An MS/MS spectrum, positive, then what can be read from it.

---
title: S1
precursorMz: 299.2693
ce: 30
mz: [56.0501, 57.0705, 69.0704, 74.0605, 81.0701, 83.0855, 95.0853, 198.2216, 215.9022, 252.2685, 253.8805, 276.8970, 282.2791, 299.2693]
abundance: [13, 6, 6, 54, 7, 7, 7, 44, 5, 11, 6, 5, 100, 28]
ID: Small ions: 95.0853 C7H11+, 83.0855 C6H11+, 81.0701 C6H9+, 74.0605 C3H8NO+, 69.0704 C5H9+, 57.0705 C4H9+, 56.0501 C3H6N+. No formula scored well. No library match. Retention 760 s.

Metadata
Acquired on: Thermo Scientific Q Exactive Plus
